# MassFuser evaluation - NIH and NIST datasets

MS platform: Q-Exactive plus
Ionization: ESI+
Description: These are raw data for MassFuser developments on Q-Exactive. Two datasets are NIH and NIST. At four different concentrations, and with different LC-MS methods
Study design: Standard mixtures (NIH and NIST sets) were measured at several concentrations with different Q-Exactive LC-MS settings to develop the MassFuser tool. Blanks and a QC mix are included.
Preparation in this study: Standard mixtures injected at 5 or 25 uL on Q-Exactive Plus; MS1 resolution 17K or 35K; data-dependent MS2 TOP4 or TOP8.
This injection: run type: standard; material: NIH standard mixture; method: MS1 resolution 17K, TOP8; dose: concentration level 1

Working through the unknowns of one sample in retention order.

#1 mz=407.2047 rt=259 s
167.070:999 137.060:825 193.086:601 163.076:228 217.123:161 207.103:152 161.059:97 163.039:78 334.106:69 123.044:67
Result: Tentatively COc1cc(CCC(O)CC(O)CCc2cc(OC)c(O)c(OC)c2)ccc1O (C22H30O7, [M+H]+). Class: Diarylheptanoids. Confidence 0.65.
Structure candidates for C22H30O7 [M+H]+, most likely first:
- COc1cc(CCC(O)CC(O)CCc2cc(OC)c(O)c(OC)c2)ccc1O: 0.65
- none of these: 0.35

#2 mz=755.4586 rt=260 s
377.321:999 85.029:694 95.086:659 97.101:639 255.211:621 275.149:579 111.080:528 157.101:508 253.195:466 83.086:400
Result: Likely formula C40H66O13 ([M+H]+, ion C40H67O13+). Confidence 0.79.

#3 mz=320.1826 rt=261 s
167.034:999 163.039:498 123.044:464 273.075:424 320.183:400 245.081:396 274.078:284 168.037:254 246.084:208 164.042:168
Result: Tentative composition C16H27NNaO4+.

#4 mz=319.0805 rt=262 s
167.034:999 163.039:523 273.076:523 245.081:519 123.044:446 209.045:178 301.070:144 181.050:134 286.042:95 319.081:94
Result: Neutral losses: H2O to 301.070, CH2O2 to 273.076, C2H2O3 to 245.081. Tentatively COc1cc(O)c2c(c1)OC(c1ccc(O)c(O)c1)C(O)C2=O (C16H14O7, [M+H]+). Class: Flavonoids. Confidence 0.57.
Structure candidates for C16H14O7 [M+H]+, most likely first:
- COc1cc(O)c2c(c1)OC(c1ccc(O)c(O)c1)C(O)C2=O: 0.57
- Cc1c(O)cc2c(c1O)C(=O)C(O)C(c1ccc(O)c(O)c1)O2: 0.11
- Cc1c(O)cc(O)c2c1OC(c1ccc(O)c(O)c1)C(O)C2=O: 0.05
- none of these: 0.27

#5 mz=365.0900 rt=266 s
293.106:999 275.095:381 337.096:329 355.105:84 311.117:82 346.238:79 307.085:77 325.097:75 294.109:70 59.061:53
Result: Reads as metal adduct ion. Confidence 0.72.

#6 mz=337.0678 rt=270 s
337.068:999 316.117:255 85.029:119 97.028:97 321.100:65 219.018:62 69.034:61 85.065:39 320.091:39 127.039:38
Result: Tentative composition C17H14NaO6+.

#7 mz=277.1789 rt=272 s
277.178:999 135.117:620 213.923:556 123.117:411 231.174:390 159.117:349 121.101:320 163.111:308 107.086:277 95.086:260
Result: Neutral losses: CH2O2 to 231.174. Small ions: 159.117 C12H15+, 135.117 C10H15+, 123.117 C9H15+.

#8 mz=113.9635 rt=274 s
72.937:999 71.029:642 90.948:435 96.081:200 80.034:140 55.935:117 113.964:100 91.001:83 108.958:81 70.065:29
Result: Probably not a sample metabolite as such: iron adduct ion, FeC2H4NO+. Confidence 0.97.

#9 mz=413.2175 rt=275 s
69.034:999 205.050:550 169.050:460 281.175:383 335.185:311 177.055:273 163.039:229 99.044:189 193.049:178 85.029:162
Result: Neutral losses: C5H8O4 to 281.175. Tentative composition C21H33O8+. This ion alone may not settle the call. Confidence 0.58.

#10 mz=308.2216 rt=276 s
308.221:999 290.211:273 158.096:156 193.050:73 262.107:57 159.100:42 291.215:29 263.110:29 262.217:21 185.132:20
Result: Neutral losses: H2O to 290.211. Likely formula C18H29NO3 ([M+H]+, ion C18H30NO3+). Confidence 0.87.
Structure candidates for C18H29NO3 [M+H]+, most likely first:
- O=C(O)CC1(CN2CC3(CCCCC3)CC2=O)CCCCC1: 0.40
- none of these: 0.60

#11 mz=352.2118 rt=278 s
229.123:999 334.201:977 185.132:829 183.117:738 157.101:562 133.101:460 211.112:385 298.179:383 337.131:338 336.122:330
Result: Neutral losses: H2O to 334.201, 3 H2O to 298.179. Likely formula C19H29NO5 ([M+H]+, ion C19H30NO5+). Class: Prenol lipids. Confidence 0.80.

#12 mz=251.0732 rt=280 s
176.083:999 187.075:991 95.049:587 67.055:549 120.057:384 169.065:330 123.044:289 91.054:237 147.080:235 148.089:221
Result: Tentative composition C13H15O3S+. Confidence 0.70.
Structure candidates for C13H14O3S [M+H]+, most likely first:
- C[S+]([O-])C=CC#CC=C1C=CC2(CCCO2)O1: 0.23
- CSC1OC1C#CC=C1C=CC2(CCCO2)O1 (in silico): 0.05
- none of these: 0.72

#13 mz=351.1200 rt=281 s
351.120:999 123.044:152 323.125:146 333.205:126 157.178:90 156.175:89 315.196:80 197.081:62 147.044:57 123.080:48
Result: Neutral losses: CO to 323.125.

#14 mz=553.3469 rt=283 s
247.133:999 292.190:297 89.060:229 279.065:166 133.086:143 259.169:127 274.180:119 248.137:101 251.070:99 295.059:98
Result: Tentative composition C29H49N2O8+. Confidence 0.54.

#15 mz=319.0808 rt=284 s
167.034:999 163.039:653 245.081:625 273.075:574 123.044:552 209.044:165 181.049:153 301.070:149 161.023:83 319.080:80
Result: Neutral losses: H2O to 301.070, CH2O2 to 273.075, C2H2O3 to 245.081. Tentatively COc1cc(O)c2c(c1)OC(c1ccc(O)c(O)c1)C(O)C2=O (C16H14O7, [M+H]+). Class: Flavonoids. Confidence 0.57.
Structure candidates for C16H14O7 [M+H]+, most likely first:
- COc1cc(O)c2c(c1)OC(c1ccc(O)c(O)c1)C(O)C2=O: 0.57
- Cc1c(O)cc2c(c1O)C(=O)C(O)C(c1ccc(O)c(O)c1)O2: 0.11
- Cc1c(O)cc(O)c2c1OC(c1ccc(O)c(O)c1)C(O)C2=O: 0.05
- none of these: 0.27

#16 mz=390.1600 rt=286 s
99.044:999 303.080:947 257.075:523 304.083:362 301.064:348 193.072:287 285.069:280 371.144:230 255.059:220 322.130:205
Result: Not annotated.

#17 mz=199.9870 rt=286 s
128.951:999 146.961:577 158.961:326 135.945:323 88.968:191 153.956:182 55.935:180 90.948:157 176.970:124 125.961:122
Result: Reads as inorganic or metal-containing ion. Confidence 0.80.

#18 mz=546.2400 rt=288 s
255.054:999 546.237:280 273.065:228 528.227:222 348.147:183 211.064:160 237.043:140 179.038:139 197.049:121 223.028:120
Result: Formula candidates: C25H42NO8P2+ (94% of fragment height).

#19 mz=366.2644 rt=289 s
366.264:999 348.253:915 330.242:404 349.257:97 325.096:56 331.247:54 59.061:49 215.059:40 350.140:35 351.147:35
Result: Neutral losses: H2O to 348.253, 2 H2O to 330.242. Likely formula C21H35NO4 ([M+H]+, ion C21H36NO4+). Confidence 0.76.

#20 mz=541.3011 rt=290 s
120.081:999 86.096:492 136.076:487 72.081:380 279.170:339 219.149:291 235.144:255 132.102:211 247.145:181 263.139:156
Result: Likely formula C29H40N4O6 ([M+H]+, ion C29H41N4O6+). A better scan would help confirm this. Confidence 0.71.
Structure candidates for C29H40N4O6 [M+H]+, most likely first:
- CC(C)CC(NC(=O)C(Cc1ccccc1)NC(=O)C(Cc1ccc(O)cc1)NC(=O)C(N)C(C)C)C(=O)O (in silico): 0.11
- none of these: 0.89

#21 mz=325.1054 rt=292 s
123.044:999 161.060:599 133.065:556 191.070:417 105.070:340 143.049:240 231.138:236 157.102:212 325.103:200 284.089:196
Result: Tentative composition C19H17O5+. Confidence 0.54.
Structure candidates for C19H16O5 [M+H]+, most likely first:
- 1,7-bis(3,4-dihydroxyphenyl)hepta-1,4,6-trien-3-one, O=C(C=CC=Cc1ccc(O)c(O)c1)C=Cc1ccc(O)c(O)c1: 0.26
- none of these: 0.74

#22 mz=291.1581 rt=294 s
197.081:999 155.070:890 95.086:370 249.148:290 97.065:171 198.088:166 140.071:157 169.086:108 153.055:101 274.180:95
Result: Neutral losses: C2H2O to 249.148. Likely formula C17H22O4 ([M+H]+, ion C17H23O4+). Class: Pyrans. Confidence 0.80.

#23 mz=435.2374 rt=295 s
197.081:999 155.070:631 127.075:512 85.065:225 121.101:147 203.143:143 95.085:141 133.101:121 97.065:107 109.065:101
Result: Likely Verrucosidinol, COc1c(C)c(C(C)(O)C(O)C(C)=CC(C)=CC2(C)OC(C)C3(C)OC23)oc(=O)c1C or a close isomer (C24H34O7, [M+H]+). Class: Pyrans. Confidence 0.74.
Structure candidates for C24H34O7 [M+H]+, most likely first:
- Penicyrone B, COc1c(C)c(C(C)(O)C=C(C)C(O)C(C)=CC2(C)OC(C)C3(C)OC23)oc(=O)c1C: 0.30
- Verrucosidinol, COc1c(C)c(C(C)(O)C(O)C(C)=CC(C)=CC2(C)OC(C)C3(C)OC23)oc(=O)c1C: 0.10
- Methyl norpenicyrone, COc1cc(=O)oc(C(C)(O)C=C(C)C(OC)C(C)=CC2(C)OC(C)C3(C)OC23)c1C: 0.07
- COc1c(C)c(C(C)=CC(C)=CC(C)(O)C(O)C2(C)OC(C)C3(C)OC32)oc(=O)c1C (in silico): 0.04
- none of these: 0.49

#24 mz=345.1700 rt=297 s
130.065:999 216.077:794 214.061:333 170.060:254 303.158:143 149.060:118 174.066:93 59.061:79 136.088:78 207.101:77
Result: Neutral losses: C2H2O to 303.158. Small ions: 130.065 C9H8N+, 59.061 C2H7N2+.

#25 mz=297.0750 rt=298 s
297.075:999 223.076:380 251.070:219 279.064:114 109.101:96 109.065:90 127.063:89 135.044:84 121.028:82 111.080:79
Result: Neutral losses: H2O to 279.064, CH2O2 to 251.070, C2H2O3 to 223.076. Tentative composition C17H13O5+. A better scan would help confirm this. Confidence 0.72.

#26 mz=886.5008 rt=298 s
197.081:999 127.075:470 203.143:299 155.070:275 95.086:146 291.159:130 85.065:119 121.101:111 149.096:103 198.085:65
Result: Small ions: 121.101 C9H13+, 95.086 C7H11+, 85.065 C5H9O+.

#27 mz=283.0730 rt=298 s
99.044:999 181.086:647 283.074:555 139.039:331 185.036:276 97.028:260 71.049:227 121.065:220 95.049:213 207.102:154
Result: Small ions: 139.039 C7H7O3+, 71.049 C4H7O+. Formula candidates: C14H16ClO4+ (100% of fragment height). If right, neutral C14H15ClO4, [M+H]+.

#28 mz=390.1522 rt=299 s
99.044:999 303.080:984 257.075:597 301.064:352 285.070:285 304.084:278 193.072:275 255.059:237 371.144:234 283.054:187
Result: No confident match or formula.

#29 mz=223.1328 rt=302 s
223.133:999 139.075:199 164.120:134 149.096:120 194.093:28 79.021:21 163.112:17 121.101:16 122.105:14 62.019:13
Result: Tentative composition C13H19O3+. Confidence 0.74.

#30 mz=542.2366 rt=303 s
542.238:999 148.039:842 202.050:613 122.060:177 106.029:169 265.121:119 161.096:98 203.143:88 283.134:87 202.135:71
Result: [M+H]+ of C29H35NO9; a weak lead is 11-deacetyl pyripyropene A, CC(=O)OC1CCC2(C)C(CC(OC(C)=O)C3(C)Oc4cc(-c5cccnc5)oc(=O)c4C(O)C23)C1(C)CO or something close to it. Class: Steroids and steroid derivatives. Confidence 0.52.
Structure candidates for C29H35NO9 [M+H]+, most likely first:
- 7-deacetylpyripyropene A, CC(=O)OCC1(C)C(OC(C)=O)CCC2(C)C1CC(O)C1(C)Oc3cc(-c4cccnc4)oc(=O)c3C(O)C21: 0.27
- 1-deacetylpyripyropene A, CC(=O)OCC1(C)C(O)CCC2(C)C1CC(OC(C)=O)C1(C)Oc3cc(-c4cccnc4)oc(=O)c3C(O)C21: 0.15
- 11-deacetyl pyripyropene A, CC(=O)OC1CCC2(C)C(CC(OC(C)=O)C3(C)Oc4cc(-c5cccnc5)oc(=O)c4C(O)C23)C1(C)CO: 0.05
- none of these: 0.53

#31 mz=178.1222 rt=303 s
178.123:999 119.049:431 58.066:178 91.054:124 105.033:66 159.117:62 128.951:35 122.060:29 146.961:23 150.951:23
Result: Neutral losses: C3H9N to 119.049. [M]+ of C11H16NO; a weak lead is trimethyl(phenacyl)azanium, C[N+](C)(C)CC(=O)c1ccccc1 or something close to it. Confidence 0.51.
Structure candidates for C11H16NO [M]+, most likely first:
- trimethyl(phenacyl)azanium, C[N+](C)(C)CC(=O)c1ccccc1: 0.43
- none of these: 0.57

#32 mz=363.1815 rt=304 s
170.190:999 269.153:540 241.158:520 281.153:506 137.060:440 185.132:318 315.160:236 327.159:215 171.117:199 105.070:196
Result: Neutral losses: 2 H2O to 327.159. The ion is C20H27O6+. Confidence 0.99.

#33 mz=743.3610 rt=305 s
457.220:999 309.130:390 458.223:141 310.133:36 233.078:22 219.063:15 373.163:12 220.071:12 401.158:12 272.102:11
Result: Likely formula C38H56O13 ([M+Na]+, ion C38H56NaO13+). Confidence 0.86.

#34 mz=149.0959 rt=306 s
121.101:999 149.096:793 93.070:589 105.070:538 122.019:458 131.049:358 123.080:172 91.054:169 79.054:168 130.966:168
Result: Neutral losses: CO to 121.101. Likely formula C10H12O ([M+H]+, ion C10H13O+). Confidence 0.71.
Structure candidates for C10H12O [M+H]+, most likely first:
- Mesitaldehyde, Cc1cc(C)c(C=O)c(C)c1: 0.06
- 2,4,5-trimethylbenzaldehyde, Cc1cc(C)c(C=O)cc1C: 0.04
- none of these: 0.90
